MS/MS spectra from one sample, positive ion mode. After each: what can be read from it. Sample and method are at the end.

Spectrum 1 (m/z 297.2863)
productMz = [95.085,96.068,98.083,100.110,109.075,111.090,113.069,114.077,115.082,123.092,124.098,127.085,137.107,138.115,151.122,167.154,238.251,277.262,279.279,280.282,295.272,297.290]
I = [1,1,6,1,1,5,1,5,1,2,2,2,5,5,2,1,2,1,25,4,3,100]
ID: Candidate ion formulas, none certain: C18H37N2O+ (97% of fragment height). Top candidate: [M+H]+ of C18H36N2O. If C18H37N2O+: main product ions: 279.279 C18H35N2+, 238.251 C16H32N+, 167.154 C10H19N2+, 151.122 C9H15N2+, 137.107 C8H13N2+, 127.085 C6H11N2O+, 123.092 C7H11N2+, 111.090 C6H11N2+, 109.075 C6H9N2+, 100.110 C6H14N+, 95.085 C7H11+. RT = 9.5 min

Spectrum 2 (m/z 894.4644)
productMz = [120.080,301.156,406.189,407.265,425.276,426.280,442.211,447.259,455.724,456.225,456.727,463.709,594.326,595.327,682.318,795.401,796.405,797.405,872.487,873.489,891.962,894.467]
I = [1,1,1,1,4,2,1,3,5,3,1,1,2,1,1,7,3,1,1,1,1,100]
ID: Ion C47H65N7NaO9+, likely [M+Na]+ of C47H65N7O9; structure open. RT = 9.8 min.
Peak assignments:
894.467 C47H65N7NaO9+ (precursor)
120.080 C8H10N+

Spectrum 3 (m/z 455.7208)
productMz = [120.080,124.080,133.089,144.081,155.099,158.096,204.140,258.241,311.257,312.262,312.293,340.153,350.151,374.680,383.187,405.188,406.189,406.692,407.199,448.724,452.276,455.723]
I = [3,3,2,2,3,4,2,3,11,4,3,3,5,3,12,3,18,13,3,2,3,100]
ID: No confident match or formula. RT = 9.9 min

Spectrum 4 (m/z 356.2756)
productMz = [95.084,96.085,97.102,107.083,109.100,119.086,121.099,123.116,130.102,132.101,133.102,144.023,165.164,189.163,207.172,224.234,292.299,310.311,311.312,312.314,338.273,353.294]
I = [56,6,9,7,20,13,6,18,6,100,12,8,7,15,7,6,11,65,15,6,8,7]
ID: Ion C20H38NO4+, likely [M+H]+ of C20H37NO4; structure open. Likely class: Carboxylic acids and derivatives. RT = 10.3 min.
Peak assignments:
224.234 C15H30N+
207.172 C14H23O+
189.163 C14H21+
165.164 C12H21+
132.101 C6H14NO2+
123.116 C9H15+
121.099 C9H13+
119.086 C9H11+
109.100 C8H13+
107.083 C8H11+
97.102 C7H13+
95.084 C7H11+

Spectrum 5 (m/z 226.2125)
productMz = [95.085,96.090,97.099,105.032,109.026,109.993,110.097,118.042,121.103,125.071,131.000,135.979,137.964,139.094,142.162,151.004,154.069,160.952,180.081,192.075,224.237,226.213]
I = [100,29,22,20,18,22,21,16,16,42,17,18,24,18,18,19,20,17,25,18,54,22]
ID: By mass alone: 97.099 C7H13+. RT = 10.5 min

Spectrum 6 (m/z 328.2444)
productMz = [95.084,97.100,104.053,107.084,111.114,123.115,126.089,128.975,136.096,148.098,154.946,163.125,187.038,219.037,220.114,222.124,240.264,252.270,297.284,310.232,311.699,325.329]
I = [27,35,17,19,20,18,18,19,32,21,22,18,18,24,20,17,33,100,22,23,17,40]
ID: Ion formula probably C18H34NO4+. RT = 10.5 min

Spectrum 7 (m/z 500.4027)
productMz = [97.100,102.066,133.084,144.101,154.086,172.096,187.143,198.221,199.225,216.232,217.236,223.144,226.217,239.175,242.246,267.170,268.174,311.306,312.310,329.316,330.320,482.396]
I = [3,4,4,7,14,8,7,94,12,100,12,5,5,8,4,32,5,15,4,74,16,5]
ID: Candidate ion formulas, none certain: C27H54N3O5+ (91% of fragment height). Top candidate: [M+H]+ of C27H53N3O5. If C27H54N3O5+: fragment formulas: 482.396 C27H52N3O4+, 311.306 C19H39N2O+, 242.246 C15H32NO+, 226.217 C14H28NO+, 223.144 C12H19N2O2+, 216.232 C13H30NO+, 198.221 C13H28N+, 187.143 C9H19N2O2+, 172.096 C8H14NO3+, 154.086 C8H12NO2+, 144.101 C7H14NO2+. RT = 10.8 min

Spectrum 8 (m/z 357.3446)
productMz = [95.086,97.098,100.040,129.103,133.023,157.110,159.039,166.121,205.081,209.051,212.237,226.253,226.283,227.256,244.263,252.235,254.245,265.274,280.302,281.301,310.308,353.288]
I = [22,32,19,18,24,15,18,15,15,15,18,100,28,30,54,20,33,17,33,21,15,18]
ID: Candidate ion formulas, none certain: C21H45N2O2+ (52% of fragment height). By mass alone: 129.103 C6H13N2O+, 100.040 C4H6NO2+, 95.086 C7H11+. RT = 11.3 min

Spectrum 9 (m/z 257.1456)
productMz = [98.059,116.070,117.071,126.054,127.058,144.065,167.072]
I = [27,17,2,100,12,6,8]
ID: Candidate ion formulas, none certain: C12H21N2O4+ (67% of fragment height). By mass alone: 116.070 C5H10NO2+. RT = 11.4 min

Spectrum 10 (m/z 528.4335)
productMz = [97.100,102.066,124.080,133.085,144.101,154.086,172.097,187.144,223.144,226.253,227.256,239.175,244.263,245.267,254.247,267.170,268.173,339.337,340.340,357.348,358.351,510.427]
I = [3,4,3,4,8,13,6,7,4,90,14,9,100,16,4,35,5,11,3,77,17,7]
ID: Candidate ion formulas, none certain: C29H58N3O5+ (87% of fragment height). RT = 12.0 min

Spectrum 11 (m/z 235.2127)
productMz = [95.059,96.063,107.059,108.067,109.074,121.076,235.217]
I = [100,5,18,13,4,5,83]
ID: Ion C15H27N2+, likely [M+H]+ of C15H26N2; structure open. RT = 12.3 min.
Peak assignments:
235.217 C15H27N2+ (precursor)
121.076 C7H9N2+
107.059 C6H7N2+
95.059 C5H7N2+

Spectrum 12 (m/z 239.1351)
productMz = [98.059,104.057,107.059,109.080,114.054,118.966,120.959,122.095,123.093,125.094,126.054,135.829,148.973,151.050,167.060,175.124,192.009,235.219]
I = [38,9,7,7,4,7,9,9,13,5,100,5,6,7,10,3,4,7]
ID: Candidate ion formulas, none certain: C12H19N2O3+ (58% of fragment height). RT = 12.5 min

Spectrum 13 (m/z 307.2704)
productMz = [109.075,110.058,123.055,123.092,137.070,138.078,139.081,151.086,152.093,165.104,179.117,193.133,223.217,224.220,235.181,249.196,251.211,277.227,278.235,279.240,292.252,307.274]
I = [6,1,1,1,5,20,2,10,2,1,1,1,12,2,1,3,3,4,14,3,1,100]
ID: Candidate ion formulas, none certain: C19H35N2O+ (90% of fragment height). Top candidate: [M+H]+ of C19H34N2O. If C19H35N2O+: main product ions: 277.227 C17H29N2O+, 251.211 C15H27N2O+, 249.196 C15H25N2O+, 235.181 C14H23N2O+, 223.217 C14H27N2+, 193.133 C11H17N2O+, 179.117 C10H15N2O+, 151.086 C8H11N2O+, 137.070 C7H9N2O+, 123.092 C7H11N2+, 123.055 C6H7N2O+, 110.058 C6H8NO+, 109.075 C6H9N2+. Mass differences fit C4H8 to 251.211. RT = 13.3 min

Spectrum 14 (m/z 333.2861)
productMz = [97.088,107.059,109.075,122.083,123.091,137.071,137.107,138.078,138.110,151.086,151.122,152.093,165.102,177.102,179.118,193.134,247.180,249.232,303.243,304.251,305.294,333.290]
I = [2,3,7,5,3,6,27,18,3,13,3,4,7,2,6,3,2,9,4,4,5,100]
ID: Candidate ion formulas, none certain: C21H37N2O+ (96% of fragment height). RT = 13.4 min

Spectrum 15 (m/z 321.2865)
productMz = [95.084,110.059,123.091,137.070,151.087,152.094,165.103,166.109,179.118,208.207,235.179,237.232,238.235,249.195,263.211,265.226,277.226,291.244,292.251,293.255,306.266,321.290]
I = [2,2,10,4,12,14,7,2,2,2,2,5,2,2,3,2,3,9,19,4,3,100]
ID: Candidate ion formulas, none certain: C20H37N2O+ (91% of fragment height). Top candidate: [M+H]+ of C20H36N2O. If C20H37N2O+: main product ions: 291.244 C18H31N2O+, 277.226 C17H29N2O+, 265.226 C16H29N2O+, 263.211 C16H27N2O+, 249.195 C15H25N2O+, 237.232 C15H29N2+, 235.179 C14H23N2O+, 208.207 C14H26N+, 179.118 C10H15N2O+, 151.087 C8H11N2O+, 137.070 C7H9N2O+, 123.091 C7H11N2+, 110.059 C6H8NO+, 95.084 C7H11+. Mass differences fit C4H8 to 265.226. RT = 13.6 min

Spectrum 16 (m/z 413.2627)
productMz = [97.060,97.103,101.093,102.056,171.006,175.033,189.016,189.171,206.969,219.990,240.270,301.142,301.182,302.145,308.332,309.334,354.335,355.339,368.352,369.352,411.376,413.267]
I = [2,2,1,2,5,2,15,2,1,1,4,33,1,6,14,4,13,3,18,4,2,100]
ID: Tentatively Diisooctyl phthalate, CC(C)CCCCCOC(=O)c1ccccc1C(=O)OCCCCCC(C)C or a related isomer (C24H38O4, [M+Na]+). RT = 14.5 min

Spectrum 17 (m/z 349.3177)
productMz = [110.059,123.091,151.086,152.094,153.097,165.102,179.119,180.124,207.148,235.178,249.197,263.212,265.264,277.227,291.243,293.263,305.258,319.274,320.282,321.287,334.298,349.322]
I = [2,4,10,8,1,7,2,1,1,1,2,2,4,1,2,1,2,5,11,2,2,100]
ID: Candidate ion formulas, none certain: C22H41N2O+ (97% of fragment height). RT = 14.6 min

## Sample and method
Organism: Photorhabdus or Xenorhabdus
Mass spectrometer: impact
Preparation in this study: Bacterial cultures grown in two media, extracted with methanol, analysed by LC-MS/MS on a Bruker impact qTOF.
Extract: methanol
Method: Bruker impact qTOF LC-MS/MS
Material: bacterial culture extract
Project: PhotoXeno Thai screen
